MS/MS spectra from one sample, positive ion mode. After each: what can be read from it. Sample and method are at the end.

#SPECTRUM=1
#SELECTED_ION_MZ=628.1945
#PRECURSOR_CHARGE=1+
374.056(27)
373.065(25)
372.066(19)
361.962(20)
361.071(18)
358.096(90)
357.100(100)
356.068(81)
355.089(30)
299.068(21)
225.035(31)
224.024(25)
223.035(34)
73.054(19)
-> Likely siloxane background ion. This scan alone may not settle the call. Elutes at 17.8 min.

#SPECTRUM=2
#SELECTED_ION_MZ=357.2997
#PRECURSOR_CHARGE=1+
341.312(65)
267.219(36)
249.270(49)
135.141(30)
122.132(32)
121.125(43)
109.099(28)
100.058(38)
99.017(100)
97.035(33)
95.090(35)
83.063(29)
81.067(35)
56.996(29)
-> Composition C21H41O4+; not identified further. This scan alone may not settle the call. Much of the strong signal is not assigned to this ion. Elutes at 17.8 min.

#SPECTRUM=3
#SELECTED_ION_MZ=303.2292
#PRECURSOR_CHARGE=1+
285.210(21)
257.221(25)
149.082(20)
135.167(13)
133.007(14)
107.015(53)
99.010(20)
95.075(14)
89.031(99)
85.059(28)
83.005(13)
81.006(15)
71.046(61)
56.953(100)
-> Best ion formula, uncertain: C18H32NaO2+. This ion alone may not settle the call. Elutes at 17.8 min.

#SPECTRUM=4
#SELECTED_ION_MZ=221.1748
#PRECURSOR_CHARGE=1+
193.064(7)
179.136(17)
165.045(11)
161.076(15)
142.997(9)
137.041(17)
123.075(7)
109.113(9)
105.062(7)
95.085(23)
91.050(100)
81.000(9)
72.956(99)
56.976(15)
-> Formula: undetermined. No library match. Elutes at 17.8 min.

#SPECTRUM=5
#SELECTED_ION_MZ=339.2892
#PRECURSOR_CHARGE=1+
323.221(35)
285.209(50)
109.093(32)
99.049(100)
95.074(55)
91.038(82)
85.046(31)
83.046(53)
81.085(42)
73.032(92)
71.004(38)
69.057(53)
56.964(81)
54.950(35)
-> Composition C21H39O3+; not identified further. This scan alone may not settle the call. Much of the strong signal is not assigned to this ion. Elutes at 17.8 min.

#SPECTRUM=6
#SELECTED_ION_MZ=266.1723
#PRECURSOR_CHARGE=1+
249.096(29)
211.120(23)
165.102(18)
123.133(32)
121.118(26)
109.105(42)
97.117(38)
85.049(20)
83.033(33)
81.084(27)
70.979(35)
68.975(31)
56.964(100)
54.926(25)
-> Best ion formula, uncertain: C13H25NNaO3+. This ion alone may not settle the call. Much of the strong signal is not assigned to this ion. Elutes at 17.8 min.

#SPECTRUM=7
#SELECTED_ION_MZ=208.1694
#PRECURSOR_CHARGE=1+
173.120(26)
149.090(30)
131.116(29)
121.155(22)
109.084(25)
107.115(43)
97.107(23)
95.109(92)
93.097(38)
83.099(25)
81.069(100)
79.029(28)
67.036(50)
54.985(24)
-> Best ion formula, uncertain: C13H22NO+. Much of the strong signal is not assigned to this ion. Elutes at 17.8 min.

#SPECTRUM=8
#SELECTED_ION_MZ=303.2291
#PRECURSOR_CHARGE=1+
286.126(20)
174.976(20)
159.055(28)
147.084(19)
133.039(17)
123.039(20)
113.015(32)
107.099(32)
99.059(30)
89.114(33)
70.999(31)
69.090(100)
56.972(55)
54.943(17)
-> Best ion formula, uncertain: C18H32NaO2+. This ion alone may not settle the call. Much of the strong signal is not assigned to this ion. Elutes at 17.8 min.

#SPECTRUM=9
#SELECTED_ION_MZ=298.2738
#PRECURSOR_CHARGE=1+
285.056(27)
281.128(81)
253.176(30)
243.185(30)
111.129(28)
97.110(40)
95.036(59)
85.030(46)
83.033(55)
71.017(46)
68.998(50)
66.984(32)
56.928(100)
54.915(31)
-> Best ion formula, uncertain: C18H36NO2+. Much of the strong signal is not assigned to this ion. Elutes at 17.8 min.

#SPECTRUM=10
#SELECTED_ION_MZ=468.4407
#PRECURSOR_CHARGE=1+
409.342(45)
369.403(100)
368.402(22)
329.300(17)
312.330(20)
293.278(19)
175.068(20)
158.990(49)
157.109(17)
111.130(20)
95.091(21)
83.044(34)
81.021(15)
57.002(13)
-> Best ion formula, uncertain: C29H58NO3+. This scan alone may not settle the call. Much of the strong signal is not assigned to this ion. Elutes at 17.8 min.

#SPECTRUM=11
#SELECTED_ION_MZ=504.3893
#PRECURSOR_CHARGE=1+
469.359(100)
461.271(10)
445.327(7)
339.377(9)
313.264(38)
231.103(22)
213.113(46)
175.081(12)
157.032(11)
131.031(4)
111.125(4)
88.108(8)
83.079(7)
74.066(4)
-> Composition C27H54NO7+; not identified further. This scan alone may not settle the call. Elutes at 17.8 min.

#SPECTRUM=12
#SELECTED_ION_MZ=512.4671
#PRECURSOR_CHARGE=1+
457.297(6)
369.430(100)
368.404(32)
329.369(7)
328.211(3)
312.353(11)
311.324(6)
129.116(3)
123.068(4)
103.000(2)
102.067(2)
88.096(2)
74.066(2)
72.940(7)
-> Best ion formula, uncertain: C31H62NO4+. This scan alone may not settle the call. Elutes at 17.8 min.

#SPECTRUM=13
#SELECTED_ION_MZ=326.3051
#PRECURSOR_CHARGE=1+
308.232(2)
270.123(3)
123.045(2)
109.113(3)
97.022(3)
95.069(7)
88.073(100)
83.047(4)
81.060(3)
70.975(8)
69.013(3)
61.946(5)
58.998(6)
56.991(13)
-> Best ion formula, uncertain: C20H40NO2+. Elutes at 17.8 min.

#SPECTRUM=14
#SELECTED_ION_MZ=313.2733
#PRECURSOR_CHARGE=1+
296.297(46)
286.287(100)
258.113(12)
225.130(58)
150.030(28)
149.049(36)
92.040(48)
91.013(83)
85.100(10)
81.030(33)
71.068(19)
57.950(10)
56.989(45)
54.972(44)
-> Composition C19H37O3+; not identified further. This scan alone may not settle the call. Much of the strong signal is not assigned to this ion. Elutes at 17.8 min.

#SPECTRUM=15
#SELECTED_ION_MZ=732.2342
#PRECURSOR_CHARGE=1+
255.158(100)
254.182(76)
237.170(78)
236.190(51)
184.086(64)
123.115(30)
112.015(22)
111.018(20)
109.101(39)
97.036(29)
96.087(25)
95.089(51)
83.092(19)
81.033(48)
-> Formula: undetermined. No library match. Elutes at 17.8 min.

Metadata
Organism: Homo sapiens
Instrument: Orbitrap Eclipse
Preparation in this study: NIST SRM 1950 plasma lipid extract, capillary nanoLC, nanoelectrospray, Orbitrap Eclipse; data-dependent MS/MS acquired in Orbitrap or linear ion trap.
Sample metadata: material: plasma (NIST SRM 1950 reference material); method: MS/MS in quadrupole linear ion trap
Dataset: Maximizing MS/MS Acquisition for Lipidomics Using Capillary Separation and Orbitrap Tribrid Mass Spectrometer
Tags: lipidomics, nanoLC, tribrid instrument
Accession: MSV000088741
